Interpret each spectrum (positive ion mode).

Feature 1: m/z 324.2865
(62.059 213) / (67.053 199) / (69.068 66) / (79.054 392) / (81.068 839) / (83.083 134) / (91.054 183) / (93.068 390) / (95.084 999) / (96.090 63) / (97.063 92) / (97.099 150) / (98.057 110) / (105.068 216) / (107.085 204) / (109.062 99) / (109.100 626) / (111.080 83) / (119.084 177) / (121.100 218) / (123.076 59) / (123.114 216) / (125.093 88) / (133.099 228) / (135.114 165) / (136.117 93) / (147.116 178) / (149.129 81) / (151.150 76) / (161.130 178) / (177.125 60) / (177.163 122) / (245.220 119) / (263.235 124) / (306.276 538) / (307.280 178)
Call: Likely formula C20H37NO2 ([M+H]+, ion C20H38NO2+). Confidence 0.97. Elutes at 7.5 min.
Peaks: 62.059 C2H8NO+; 67.053 C5H7+; 69.068 C5H9+; 79.054 C6H7+; 81.068 C6H9+; 83.083 C6H11+; 91.054 C7H7+; 93.068 C7H9+; 95.084 C7H11+; 97.063 C6H9O+; 97.099 C7H13+; 105.068 C8H9+; 107.085 C8H11+; 109.100 C8H13+; 111.080 C7H11O+; 119.084 C9H11+; 121.100 C9H13+; 133.099 C10H13+; 147.116 C11H15+; 161.130 C12H17+; 177.125 C12H17O+; 177.163 C13H21+; 263.235 C18H31O+; 306.276 C20H36NO+

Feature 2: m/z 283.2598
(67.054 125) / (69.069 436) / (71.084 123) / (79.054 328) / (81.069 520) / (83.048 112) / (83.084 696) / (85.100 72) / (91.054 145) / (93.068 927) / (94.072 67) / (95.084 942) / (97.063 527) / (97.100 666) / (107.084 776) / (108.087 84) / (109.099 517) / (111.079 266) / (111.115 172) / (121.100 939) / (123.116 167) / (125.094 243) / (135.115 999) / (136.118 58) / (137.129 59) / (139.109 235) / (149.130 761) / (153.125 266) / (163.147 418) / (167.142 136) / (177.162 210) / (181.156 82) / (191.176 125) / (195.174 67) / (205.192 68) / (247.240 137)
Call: Likely formula C18H34O2 ([M+H]+, ion C18H35O2+). Likely class: Fatty Acyls. Confidence 0.86. Elutes at 7.4 min.
Peaks: 67.054 C5H7+; 69.069 C5H9+; 71.084 C5H11+; 79.054 C6H7+; 81.069 C6H9+; 83.048 C5H7O+; 83.084 C6H11+; 85.100 C6H13+; 91.054 C7H7+; 93.068 C7H9+; 95.084 C7H11+; 97.063 C6H9O+; 97.100 C7H13+; 107.084 C8H11+; 109.099 C8H13+; 111.079 C7H11O+; 111.115 C8H15+; 121.100 C9H13+; 123.116 C9H15+; 125.094 C8H13O+; 135.115 C10H15+; 139.109 C9H15O+; 149.130 C11H17+; 167.142 C11H19O+; 181.156 C12H21O+; 195.174 C13H23O+; 247.240 C18H31+

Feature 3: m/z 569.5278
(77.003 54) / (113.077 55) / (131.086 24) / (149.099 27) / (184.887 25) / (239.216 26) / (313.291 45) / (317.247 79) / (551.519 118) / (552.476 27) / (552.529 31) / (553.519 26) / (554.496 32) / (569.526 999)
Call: Ion formula probably C39H69O2+. This scan alone may not settle the call. Confidence 0.70. Elutes at 8.6 min.
Peaks: 131.086 C10H11+; 313.291 C23H37+; 317.247 C21H33O2+; 551.519 C39H67O+; 569.526 C39H69O2+ precursor

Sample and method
Species: Acinonyx jubatus
Acquired on: maXis
This injection: method: C18 positive ESI maXis; material: feces; treatment: original diet (Special Beef); health: unhealthy
Title: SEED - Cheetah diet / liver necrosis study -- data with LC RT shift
